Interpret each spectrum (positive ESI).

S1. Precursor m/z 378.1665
TALL	323.200	319.141 [C17H21NO5+•]	200.128 [C10H18NO3+]	164.107 [C10H14NO+]	152.106	136.075 [C8H10NO+]	86.096 [C5H12N+]
MEDIUM	341.207	331.152 [C17H21N3O4+•]	330.176	313.205	182.083	166.119 [C5H16N3O3+]	120.080 [C8H10N+]
What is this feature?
Tentative composition C18H24N3O6+. A better scan would help confirm this. Estimated probability 0.70. Eluted at 2.6 min.

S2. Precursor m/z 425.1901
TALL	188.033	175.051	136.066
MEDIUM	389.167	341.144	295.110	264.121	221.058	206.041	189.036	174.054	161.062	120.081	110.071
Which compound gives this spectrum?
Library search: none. No confident formula. Small ions: 120.081 C8H10N+, 110.071 C5H8N3+. Possible markers: 120.081 (phenylalanine immonium), 110.071 (histidine immonium). Eluted at 2.7 min.

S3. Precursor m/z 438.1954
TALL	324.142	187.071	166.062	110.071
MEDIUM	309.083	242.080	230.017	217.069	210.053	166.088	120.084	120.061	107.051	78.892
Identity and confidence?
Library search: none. No confident formula. Small ions: 110.071 C5H8N3+. Possible markers: 110.071 (histidine immonium). Eluted at 2.6 min.

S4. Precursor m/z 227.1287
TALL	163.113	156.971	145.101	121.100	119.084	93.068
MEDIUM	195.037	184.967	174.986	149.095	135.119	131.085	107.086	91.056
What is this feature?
Tentative composition C12H19O4+. Much of the strong signal is not assigned to this ion. Eluted at 3.0 min.

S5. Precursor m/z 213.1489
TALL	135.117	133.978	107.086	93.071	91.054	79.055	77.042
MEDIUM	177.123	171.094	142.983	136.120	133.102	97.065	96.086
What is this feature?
Ion formula C12H21O3+; adduct and structure open. Much of the strong signal is not assigned to this ion. Eluted at 3.0 min.

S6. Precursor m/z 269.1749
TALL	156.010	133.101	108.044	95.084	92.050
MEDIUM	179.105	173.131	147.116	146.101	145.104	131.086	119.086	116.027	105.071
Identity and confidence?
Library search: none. No confident formula. Small ions: 133.101 C10H13+, 119.086 C9H11+, 105.071 C8H9+, 92.050 C6H6N+. Eluted at 2.6 min.

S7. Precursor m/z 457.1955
TALL	439.187 [C24H27N2O6+]	423.159	422.160 [C24H24NO6+]	346.087	323.088 [C14H15N2O7+]	288.127 [C19H16N2O+•]	257.070 [C14H11NO4+•]	237.093	229.156	202.064 [C15H8N+]	201.055 [C12H9O3+]	175.078	136.078	130.084
Best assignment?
Tentative composition C24H29N2O7+. A better scan would help confirm this. Estimated probability 0.76. Eluted at 2.7 min.

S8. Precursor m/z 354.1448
TALL	293.127 [C18H17N2O2+]	281.126	279.110	263.115 [C14H17NO4+•]	249.102 [C16H13N2O+]	163.086 [C9H11N2O+]	152.071 [C8H10NO2+]	151.060	150.054 [C8H8NO2+]	146.061	135.062	134.060 [C8H8NO+]	130.065 [C9H8N+]	120.080 [C8H10N+]
Identity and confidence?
Tentative composition C19H20N3O4+. Estimated probability 0.52. Eluted at 2.8 min.

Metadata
Species: Mus musculus
Acquired on: maXis
Sample metadata: time: day of treatment: d3; treatment stage: Treatment; method: C18 reverse phase, positive ESI LC-MS/MS; material: feces; treatment: GOS in drinking water
Repository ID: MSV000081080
